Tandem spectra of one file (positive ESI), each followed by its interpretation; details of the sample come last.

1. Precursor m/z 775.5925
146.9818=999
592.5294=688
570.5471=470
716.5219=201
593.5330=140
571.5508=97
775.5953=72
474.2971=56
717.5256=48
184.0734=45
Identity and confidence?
Best ion formula, uncertain: C42H84N2O8P+. This scan alone may not settle the call. RT 19.3 min.
Peaks:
  184.0734 C5H15NO4P+
  474.2971 C24H45NO6P+
  570.5471 C35H72NO4+
  592.5294 C37H70NO4+
  716.5219 C39H75NO8P+ (loss of C3H9N)
  775.5953 C42H84N2O8P+ (precursor)

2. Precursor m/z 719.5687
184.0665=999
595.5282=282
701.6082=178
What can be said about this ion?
Best ion formula, uncertain: C39H80N2O7P+. This scan alone may not settle the call. RT 17.4 min.

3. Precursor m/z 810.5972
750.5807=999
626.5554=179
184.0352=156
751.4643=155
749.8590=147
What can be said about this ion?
Likely the lipid PC 38:4 (C46H84NO8P, [M+H]+). RT 20.7 min.
Peaks:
  750.5807 C44H81NO6P+ (loss of C2H4O2)

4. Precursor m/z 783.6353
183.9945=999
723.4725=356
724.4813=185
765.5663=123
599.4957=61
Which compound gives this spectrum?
C45H88N2O6P+; most likely C45H87N2O6P as [M+H]+. No structure assigned. Class: Sphingolipids. This scan alone may not settle the call. RT 20.7 min.

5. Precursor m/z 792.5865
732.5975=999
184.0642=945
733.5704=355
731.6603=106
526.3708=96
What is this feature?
Best ion formula, uncertain: C46H83NO7P+. RT 19.8 min.

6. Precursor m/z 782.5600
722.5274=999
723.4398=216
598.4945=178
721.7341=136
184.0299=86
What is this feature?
Best ion formula, uncertain: C42H82NNaO8P+. This scan alone may not settle the call. RT 18.9 min.

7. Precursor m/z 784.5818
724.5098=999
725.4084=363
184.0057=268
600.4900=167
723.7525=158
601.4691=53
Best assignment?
Best ion formula, uncertain: C44H83NO8P+. RT 20.1 min.

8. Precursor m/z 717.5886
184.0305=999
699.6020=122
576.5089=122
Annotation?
Likely the lipid SM 35:1;O2 (C40H81N2O6P, [M+H]+). RT 19.2 min.
Peaks:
  576.5089 C33H71NO4P+

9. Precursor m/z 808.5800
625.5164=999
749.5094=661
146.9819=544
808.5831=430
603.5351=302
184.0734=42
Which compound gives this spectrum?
Best ion formula, uncertain: C44H84NNaO8P+. Class: Glycerophospholipids. RT 20.8 min.
Peaks:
  146.9819 C2H5NaO4P+
  749.5094 C41H75NaO8P+ (loss of C3H9N)
  808.5831 C44H84NNaO8P+ (precursor)

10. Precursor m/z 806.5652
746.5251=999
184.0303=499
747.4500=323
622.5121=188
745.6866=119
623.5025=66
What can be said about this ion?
Best ion formula, uncertain: C46H81NO8P+. RT 17.4 min.
Peaks:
  746.5251 C44H75O7P+•

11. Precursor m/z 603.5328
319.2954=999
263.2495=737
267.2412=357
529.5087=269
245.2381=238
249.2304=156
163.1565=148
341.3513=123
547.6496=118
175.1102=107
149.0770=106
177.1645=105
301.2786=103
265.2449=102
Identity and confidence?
Best ion formula, uncertain: C39H71O4+. Much of the strong signal is not assigned to this ion. RT 17.4 min.

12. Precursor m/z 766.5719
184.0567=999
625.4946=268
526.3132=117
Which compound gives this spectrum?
Composition C44H81NO7P+; not identified further. This scan alone may not settle the call. RT 19.6 min.

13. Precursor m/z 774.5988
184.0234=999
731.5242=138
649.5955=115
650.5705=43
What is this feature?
Best ion formula, uncertain: C43H85NO8P+. RT 21.0 min.
Peaks:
  184.0234 C7H6NO5+
  650.5705 C40H76NO5+

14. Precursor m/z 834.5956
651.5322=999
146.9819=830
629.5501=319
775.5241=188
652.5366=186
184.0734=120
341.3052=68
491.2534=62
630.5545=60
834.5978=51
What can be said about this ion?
Best ion formula, uncertain: C46H86NNaO8P+. RT 21.4 min.
Peaks:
  146.9819 C2H5NaO4P+
  341.3052 C21H41O3+
  491.2534 C25H41NaO6P+
  775.5241 C43H77NaO8P+ (loss of C3H9N)
  834.5978 C46H86NNaO8P+ (precursor)

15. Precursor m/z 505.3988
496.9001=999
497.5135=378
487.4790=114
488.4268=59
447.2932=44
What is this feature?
Best ion formula, uncertain: C30H53N2O4+. This scan alone may not settle the call. Much of the strong signal is not assigned to this ion. RT 16.8 min.

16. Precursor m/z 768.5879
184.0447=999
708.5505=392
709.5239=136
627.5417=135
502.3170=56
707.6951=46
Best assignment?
Best ion formula, uncertain: C44H83NO7P+. RT 20.1 min.

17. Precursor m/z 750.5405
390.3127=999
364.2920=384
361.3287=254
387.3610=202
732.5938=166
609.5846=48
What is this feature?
Best ion formula, uncertain: C43H77NO7P+. This scan alone may not settle the call. RT 20.1 min.
Peaks:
  387.3610 C27H47O+
  390.3127 C21H45NO3P+

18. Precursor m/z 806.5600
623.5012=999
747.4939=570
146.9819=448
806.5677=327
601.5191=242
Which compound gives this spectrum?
Likely the lipid PC 36:3 (C44H82NO8P, [M+Na]+). RT 19.4 min.
Peaks:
  146.9819 C2H5NaO4P+
  747.4939 C41H73NaO8P+ (loss of C3H9N)
  806.5677 C44H82NNaO8P+ (precursor)

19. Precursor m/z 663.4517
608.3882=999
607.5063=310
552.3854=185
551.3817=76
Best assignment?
Composition C42H64O4P+; not identified further. This scan alone may not settle the call. Much of the strong signal is not assigned to this ion. RT 20.9 min.

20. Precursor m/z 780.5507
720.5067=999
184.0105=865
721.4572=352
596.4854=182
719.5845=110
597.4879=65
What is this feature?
Best ion formula, uncertain: C44H79NO8P+. This scan alone may not settle the call. RT 16.9 min.

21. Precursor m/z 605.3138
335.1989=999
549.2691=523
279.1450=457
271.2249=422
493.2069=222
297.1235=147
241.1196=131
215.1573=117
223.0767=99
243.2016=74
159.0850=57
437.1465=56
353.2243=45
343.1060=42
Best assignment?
Composition C33H51O6P2+; not identified further. This scan alone may not settle the call. RT 20.1 min.

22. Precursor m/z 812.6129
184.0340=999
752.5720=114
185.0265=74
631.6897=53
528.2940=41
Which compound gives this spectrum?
Composition C46H87NO8P+; not identified further. This scan alone may not settle the call. RT 21.0 min.

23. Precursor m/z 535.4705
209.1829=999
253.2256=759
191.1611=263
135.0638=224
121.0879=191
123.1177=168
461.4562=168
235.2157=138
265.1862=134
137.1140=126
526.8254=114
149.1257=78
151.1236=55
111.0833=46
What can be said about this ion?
Composition C34H63O4+; not identified further. This scan alone may not settle the call. Much of the strong signal is not assigned to this ion. RT 17.8 min.

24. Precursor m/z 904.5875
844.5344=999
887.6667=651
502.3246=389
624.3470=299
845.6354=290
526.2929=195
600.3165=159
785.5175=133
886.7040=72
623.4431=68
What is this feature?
Best ion formula, uncertain: C47H87NO13P+. RT 17.1 min.
Peaks:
  526.2929 C27H45NO7P+
  600.3165 C26H51NO12P+
  623.4431 C36H64O6P+
  624.3470 C29H55NO11P+
  844.5344 C44H79NO12P+ (loss of C3H8O)

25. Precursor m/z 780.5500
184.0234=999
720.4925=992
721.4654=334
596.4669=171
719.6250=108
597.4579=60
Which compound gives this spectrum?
Likely the lipid PC 36:5 (C44H78NO8P, [M+H]+). RT 17.5 min.
Peaks:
  184.0234 C7H6NO5+
  720.4925 C41H71NO7P+ (loss of C3H8O)

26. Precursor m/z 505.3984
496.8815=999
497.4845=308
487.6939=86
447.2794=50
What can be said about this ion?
Best ion formula, uncertain: C30H53N2O4+. This scan alone may not settle the call. Much of the strong signal is not assigned to this ion. RT 17.6 min.

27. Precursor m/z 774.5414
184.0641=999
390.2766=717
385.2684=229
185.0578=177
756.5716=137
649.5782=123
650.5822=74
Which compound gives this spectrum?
Composition C45H77NO7P+; not identified further. Class: Glycerophospholipids. This scan alone may not settle the call. RT 19.7 min.
Peaks:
  185.0578 C5H14O5P+

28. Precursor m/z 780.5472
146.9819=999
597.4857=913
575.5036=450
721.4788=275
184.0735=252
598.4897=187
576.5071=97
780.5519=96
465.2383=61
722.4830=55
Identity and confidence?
Tentatively the lipid PC 34:2 (C42H80NO8P, [M+Na]+). RT 18.9 min.
Peaks:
  146.9819 C2H5NaO4P+
  465.2383 C23H39NaO6P+
  721.4788 C39H71NaO8P+ (loss of C3H9N)
  780.5519 C42H80NNaO8P+ (precursor)

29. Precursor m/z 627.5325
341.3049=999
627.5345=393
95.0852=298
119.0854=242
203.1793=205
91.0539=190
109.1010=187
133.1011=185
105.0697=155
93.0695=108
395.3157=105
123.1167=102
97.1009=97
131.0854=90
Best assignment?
Best ion formula, uncertain: C41H71O4+. RT 17.0 min.
Peaks:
  91.0539 C7H7+
  93.0695 C7H9+
  95.0852 C7H11+
  97.1009 C7H13+
  105.0697 C8H9+
  109.1010 C8H13+
  119.0854 C9H11+
  123.1167 C9H15+
  131.0854 C10H11+
  133.1011 C10H13+
  203.1793 C15H23+
  341.3049 C21H41O3+
  395.3157 C24H43O4+
  627.5345 C41H71O4+ (precursor)

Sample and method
Instrument: LTQ Velos ETD
Run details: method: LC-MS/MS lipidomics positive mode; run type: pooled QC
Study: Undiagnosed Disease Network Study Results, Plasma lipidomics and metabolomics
